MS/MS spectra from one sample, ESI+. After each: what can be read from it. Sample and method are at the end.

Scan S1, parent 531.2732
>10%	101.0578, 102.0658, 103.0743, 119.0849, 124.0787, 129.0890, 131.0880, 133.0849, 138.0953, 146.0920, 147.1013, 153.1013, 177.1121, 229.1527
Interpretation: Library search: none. No formula scored well. Small ions: 119.0849 C9H11+. tR 533 s.

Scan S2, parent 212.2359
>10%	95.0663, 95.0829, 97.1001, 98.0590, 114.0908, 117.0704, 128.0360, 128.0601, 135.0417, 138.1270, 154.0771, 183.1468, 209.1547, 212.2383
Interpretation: Ion formula probably C14H30N+. This scan alone may not settle the call. Some main peaks are unassigned, so the spectrum may be mixed. tR 534 s.

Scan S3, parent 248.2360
>10%	105.0686 [C8H9+], 119.0845 [C9H11+], 120.0806 [C8H10N+], 248.2371 [precursor]
<10%	98.0559, 103.0513, 106.0717, 128.9862, 133.1021, 164.9845, 167.0569, 226.2481, 230.1912, 244.2666
Interpretation: Ion formula probably C17H30N+. Class: Benzene and substituted derivatives. tR 537 s.

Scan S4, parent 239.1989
>10%	111.0431 [C6H7O2+], 113.0584 [C6H9O2+], 223.1689 [C14H23O2+], 239.2006 [precursor]
<10%	95.0467 [C6H7O+], 95.0836 [C7H11+], 97.0628 [C6H9O+], 105.0689 [C8H9+], 107.0832 [C8H11+], 109.1003 [C8H13+], 121.0644 [C8H9O+], 125.0594 [C7H9O2+], 127.0733 [C7H11O2+], 237.1881
Interpretation: C15H27O2+; most likely C15H26O2 as [M+H]+. No structure assigned. This scan alone may not settle the call. tR 546 s.

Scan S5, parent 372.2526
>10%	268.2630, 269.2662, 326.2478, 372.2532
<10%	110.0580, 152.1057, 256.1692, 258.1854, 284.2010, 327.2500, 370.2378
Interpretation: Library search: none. Candidate ion formulas, none certain: C23H34NO3+ 0.87. The first would be C23H33NO3 as [M+H]+. Assuming C23H34NO3+: fragment formulas: 326.2478 C22H32NO+, 284.2010 C19H26NO+, 258.1854 C17H24NO+, 256.1692 C17H22NO+, 152.1057 C9H14NO+. Precursor loses CH2O2 to 326.2478. tR 550 s.

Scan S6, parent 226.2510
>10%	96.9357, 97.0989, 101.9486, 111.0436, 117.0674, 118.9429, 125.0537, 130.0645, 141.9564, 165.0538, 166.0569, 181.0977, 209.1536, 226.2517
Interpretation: Ion formula probably C15H32N+. This scan alone may not settle the call. Some main peaks are unassigned, so the spectrum may be mixed. tR 558 s.

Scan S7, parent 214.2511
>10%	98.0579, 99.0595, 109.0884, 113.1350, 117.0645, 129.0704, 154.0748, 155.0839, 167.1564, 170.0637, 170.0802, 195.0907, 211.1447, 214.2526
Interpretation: Ion formula probably C14H32N+. This scan alone may not settle the call. Some main peaks are unassigned, so the spectrum may be mixed. tR 576 s.

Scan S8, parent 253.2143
>10%	111.0424 [C6H7O2+], 237.1841 [C15H25O2+], 253.2165 [precursor]
<10%	95.0830 [C7H11+], 97.0639 [C6H9O+], 99.0434 [C5H7O2+], 105.0679 [C8H9+], 107.0467 [C7H7O+], 111.0789 [C7H11O+], 113.0577 [C6H9O2+], 121.1005 [C9H13+], 125.0582 [C7H9O2+], 193.1219, 251.2016
Interpretation: C16H29O2+; most likely C16H28O2 as [M+H]+. No structure assigned. tR 594 s.

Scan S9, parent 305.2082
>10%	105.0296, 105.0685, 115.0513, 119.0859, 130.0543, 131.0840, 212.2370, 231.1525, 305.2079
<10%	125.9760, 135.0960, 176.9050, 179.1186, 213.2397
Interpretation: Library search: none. No formula scored well. tR 608 s.

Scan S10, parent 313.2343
>10%	117.0681 [C9H9+], 159.0811, 313.2327 [precursor]
<10%	95.0831 [C7H11+], 97.0628 [C6H9O+], 109.0990 [C8H13+], 111.0765, 115.0529 [C9H7+], 129.0699 [C10H9+], 131.0832 [C10H11+], 141.0709, 155.0833 [C12H11+], 171.0770, 245.1563
Interpretation: Ion formula probably C18H33O4+. The call may need more than this one scan. tR 610 s.
Possible structures for C18H32O4 [M+H]+ (probability): CCCCCC(=O)CCCC(=O)CCCCCCCC(=O)O (in silico) (9%); other (91%)

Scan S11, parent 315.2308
>10%	117.0680 [C9H9+], 131.0837 [C10H11+], 315.2316 [precursor]
<10%	105.0682 [C8H9+], 109.1000 [C8H13+], 111.0422 [C6H7O2+], 125.0588 [C7H9O2+], 129.0685 [C10H9+], 141.0692 [C11H9+], 143.0840 [C11H11+], 155.0832 [C12H11+], 159.0803 [C11H11O+], 245.1543, 313.2343
Interpretation: C21H31O2+; most likely C21H30O2 as [M+H]+. No structure assigned. tR 613 s.

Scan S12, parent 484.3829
>10%	117.0887 [C6H13O2+], 133.0847 [C6H13O3+], 134.0881, 141.1624 [C10H21+], 177.1117 [C8H17O4+], 185.1904, 229.2163 [C14H29O2+], 239.1496, 265.1652, 273.2426, 327.2024, 467.3573 [C24H51O8+], 468.3648
<10%	99.1146 [C7H15+]
Interpretation: [M+NH4]+ of C24H50O8; a weak lead is CCCCCCCCCCOCCOCCOCCOCCOCCOCCOCCO or something close to it. Class: Organooxygen compounds. tR 616 s.
Possible structures for C24H50O8 [M+NH4]+ (probability): CCCCCCCCCCOCCOCCOCCOCCOCCOCCOCCO (52%); CC(C)CCCCCCCOCCOCCOCCOCCOCCOCCOCCO (4%); other (44%)

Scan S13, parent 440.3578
>10%	99.0060 [C4H3O3+], 99.1150 [C7H15+], 101.0220 [C4H5O3+], 133.0848 [C6H13O3+], 177.1116 [C8H17O4+], 180.9792, 195.1249, 198.9887, 202.9612, 220.9718, 229.2167, 283.1773, 371.1664, 423.3304 [C22H47O7+]
Interpretation: Ion formula probably C22H50NO7+. tR 616 s.
Possible structures for C22H46O7 [M+NH4]+ (probability): CCCCCCCCCCOCCOCCOCCOCCOCCOCCO (41%); CCCCCCCCCCC(O)COCCOCCOCCOCCOCCO (5%); other (54%)

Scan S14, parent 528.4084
>10%	99.1155 [C7H15+], 124.1093, 133.0849 [C6H13O3+], 141.1617 [C10H21+], 157.0652, 177.1117 [C8H17O4+], 185.1915, 273.2406 [C16H33O3+], 371.1624, 371.2223 [C16H35O9+], 467.3612, 511.3849 [C26H55O9+], 512.3871, 528.4129
Interpretation: [M+NH4]+ of C26H54O9; a weak lead is CCCCCCCCCCOCCOCCOCCOCCOCCOCCOCCOCCO or something close to it. tR 617 s.
Possible structures for C26H54O9 [M+NH4]+ (probability): CCCCCCCCCCOCCOCCOCCOCCOCCOCCOCCOCCO (69%); other (31%)

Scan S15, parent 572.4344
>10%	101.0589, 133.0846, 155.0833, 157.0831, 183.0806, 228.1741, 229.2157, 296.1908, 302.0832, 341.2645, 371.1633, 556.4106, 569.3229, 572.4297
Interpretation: Ion formula probably C28H62NO10+. This scan alone may not settle the call. tR 617 s.

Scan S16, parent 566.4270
>10%	124.1100 [C8H14N+], 157.0629 [C11H9O+], 199.1791 [C11H23N2O+], 227.1746 [C12H23N2O2+], 228.1776, 267.2433 [C16H31N2O+], 295.2390 [C22H31+], 340.2587 [C18H34N3O3+], 408.3207, 425.3474, 453.3416, 454.3458, 538.4268 [C29H56N5O4+], 566.4247 [precursor]
Interpretation: [M+H]+ of C30H55N5O5; a weak lead is Viscumamide, CCC(C)C1NC(=O)C(CC(C)C)NC(=O)C(C(C)CC)NC(=O)C(CC(C)C)NC(=O)C(CC(C)C)NC1=O or something close to it. Class: Carboxylic acids and derivatives. tR 619 s.
Possible structures for C30H55N5O5 [M+H]+ (probability): CC(C)CC1NC(=O)C(CC(C)C)NC(=O)C(CC(C)C)NC(=O)C(CC(C)C)NC(=O)C(CC(C)C)NC1=O (19%); Viscumamide, CCC(C)C1NC(=O)C(CC(C)C)NC(=O)C(C(C)CC)NC(=O)C(CC(C)C)NC(=O)C(CC(C)C)NC1=O (13%); Clavatustide C, CCC(C)C1NC(=O)C(CC(C)C)NC(=O)C(CC(C)C)NC(=O)C(CC(C)C)NC(=O)C(C(C)CC)NC1=O (7%); Cyclo-(L-Ile-Leu-Leu-Leu-Leu), CCC(C)C1NC(=O)C(CC(C)C)NC(=O)C(CC(C)C)NC(=O)C(CC(C)C)NC(=O)C(CC(C)C)NC1=O (7%); other (54%)

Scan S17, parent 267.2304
>10%	111.0423 [C6H7O2+], 251.2003 [C16H27O2+], 267.2314 [precursor]
<10%	95.0837 [C7H11+], 97.0266 [C5H5O2+], 97.0630 [C6H9O+], 107.0842 [C8H11+], 113.0580 [C6H9O2+], 121.0994 [C9H13+], 125.0581 [C7H9O2+], 127.0732 [C7H11O2+], 139.0740 [C8H11O2+], 252.2046, 265.2153
Interpretation: C17H31O2+; most likely C17H30O2 as [M+H]+. No structure assigned. This scan alone may not settle the call. tR 630 s.

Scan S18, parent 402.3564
>10%	283.2629 [C18H35O2+], 284.2660, 402.3573 [precursor]
<10%	285.2700
Interpretation: [M]+ of C23H48NO4; probably 2-hexadecanoyloxyethyl-bis(2-hydroxyethyl)-methylazanium, CCCCCCCCCCCCCCCC(=O)OCC[N+](C)(CCO)CCO or a near isomer. tR 670 s.
Possible structures (probability): 2-hexadecanoyloxyethyl-bis(2-hydroxyethyl)-methylazanium, CCCCCCCCCCCCCCCC(=O)OCC[N+](C)(CCO)CCO as [M]+ (70%); 2-[2-[2-(methylamino)ethoxy]ethoxy]ethyl hexadecanoate, CCCCCCCCCCCCCCCC(=O)OCCOCCOCCNC as [M+H]+ (5%); other (25%)

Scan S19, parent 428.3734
>10%	309.2787 [C20H37O2+], 310.2819, 324.3260 [C21H42NO+], 325.3305, 428.3723 [precursor]
<10%	97.0998
Interpretation: C25H50NO4+; most likely C25H50NO4 as [M]+. No structure assigned. This scan alone may not settle the call. tR 686 s.
Possible structures for C25H50NO4 [M]+ (probability): CCCCCCCCC=CCCCCCCCC(=O)OCC[N+](C)(CCO)CCO (47%); other (53%)

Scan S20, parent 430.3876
>10%	311.2940 [C20H39O2+], 312.2981, 430.3889 [precursor]
Interpretation: [M]+ of C25H52NO4; a weak lead is bis(2-hydroxyethyl)-methyl-(2-octadecanoyloxyethyl)azanium, CCCCCCCCCCCCCCCCCC(=O)OCC[N+](C)(CCO)CCO or something close to it. tR 737 s.
Possible structures (probability): bis(2-hydroxyethyl)-methyl-(2-octadecanoyloxyethyl)azanium, CCCCCCCCCCCCCCCCCC(=O)OCC[N+](C)(CCO)CCO as [M]+ (62%); 2-(2-prop-2-enoxyethoxy)ethyl octadecanoate, C=CCOCCOCCOC(=O)CCCCCCCCCCCCCCCCC as [M+NH4]+ (4%); 2-[2-[2-(methylamino)ethoxy]ethoxy]ethyl octadecanoate, CCCCCCCCCCCCCCCCCC(=O)OCCOCCOCCNC as [M+H]+ (3%); other (31%)

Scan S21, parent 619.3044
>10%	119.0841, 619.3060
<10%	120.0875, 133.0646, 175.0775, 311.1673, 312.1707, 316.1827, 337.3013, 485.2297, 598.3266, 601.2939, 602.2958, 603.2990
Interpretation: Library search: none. No formula scored well. Precursor loses H2O to 601.2939. tR 743 s.

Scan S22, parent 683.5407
>10%	119.0841 [C9H11+], 353.2651, 354.2691, 553.2563, 554.2590
<10%	96.0869, 102.0676, 120.0886, 129.9859, 135.0797 [C9H11O+], 177.1090, 267.2663 [C18H35O+], 419.1854, 583.4791 [C33H68NaO6+]
Interpretation: Composition C38H76NaO8+; not identified further. This scan alone may not settle the call. tR 748 s.

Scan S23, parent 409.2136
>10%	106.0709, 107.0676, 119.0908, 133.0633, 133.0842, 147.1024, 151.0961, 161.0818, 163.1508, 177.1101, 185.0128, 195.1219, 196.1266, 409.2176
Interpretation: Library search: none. Candidate ion formulas, none certain: C21H33N2O4S+ 0.12. Small ions: 107.0676 C4H11O3+. tR 753 s.

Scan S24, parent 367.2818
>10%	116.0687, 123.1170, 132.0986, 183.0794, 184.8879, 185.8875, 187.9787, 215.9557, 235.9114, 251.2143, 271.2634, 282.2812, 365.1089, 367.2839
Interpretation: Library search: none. No formula scored well. Small ions: 123.1170 C9H15+, 116.0687 C5H10NO2+. tR 788 s.

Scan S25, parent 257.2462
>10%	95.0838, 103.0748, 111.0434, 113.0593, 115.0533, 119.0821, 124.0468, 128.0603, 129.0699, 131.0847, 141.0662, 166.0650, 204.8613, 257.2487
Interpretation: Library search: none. No formula scored well. tR 791 s.

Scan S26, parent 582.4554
>10%	133.0847 [C6H13O3+], 283.2626 [C18H35O2+], 284.2672, 301.2122 [C20H29O2+]
<10%	119.0852 [C9H11+], 177.1119, 282.2801, 285.2692, 302.2144, 565.4309, 579.4331, 582.4553
Interpretation: [M+NH4]+ of C30H60O9; probably CCCCCCCCCCCCCCCC(=O)OCCOCCOCCOCCOCCOCCOCCO or a near isomer. Class: Fatty Acyls. tR 794 s.
Possible structures for C30H60O9 [M+NH4]+ (probability): CCCCCCCCCCCCCCCC(=O)OCCOCCOCCOCCOCCOCCOCCO (71%); other (29%)

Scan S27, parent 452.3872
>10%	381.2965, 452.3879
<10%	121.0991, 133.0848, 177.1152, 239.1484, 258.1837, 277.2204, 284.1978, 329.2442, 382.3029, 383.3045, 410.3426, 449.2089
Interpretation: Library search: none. Candidate ion formulas, none certain: C31H50NO+ 0.54. The first would be C31H49NO as [M+H]+. Assuming C31H50NO+: main product ions: 382.3029 C26H40NO+, 284.1978 C19H26NO+, 258.1837 C17H24NO+, 121.0991 C9H13+. tR 817 s.

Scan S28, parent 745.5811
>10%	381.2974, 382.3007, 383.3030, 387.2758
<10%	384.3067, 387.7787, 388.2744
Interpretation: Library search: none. Candidate ion formulas, none certain: C41H82N2O7P+ 0.15. tR 820 s.

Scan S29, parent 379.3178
>10%	95.0841 [C7H11+], 97.1010 [C7H13+], 99.1142 [C7H15+], 109.0992 [C8H13+], 123.1162 [C9H15+], 137.1304 [C10H17+], 250.2601, 267.2683 [C18H35O+], 268.2712, 285.2794, 341.3052 [C21H41O3+], 342.3093, 379.3174 [precursor]
<10%	141.1638 [C10H21+]
Interpretation: Ion formula probably C24H43O3+. tR 822 s.

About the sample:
Organism: Photorhabdus
Mass spectrometer: impact
Preparation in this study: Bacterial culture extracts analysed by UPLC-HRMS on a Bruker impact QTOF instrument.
Title: Xenorhabdus Photorhabdus GoetheUni
Keywords: Xenorhabdus, Photorhabus
Accession: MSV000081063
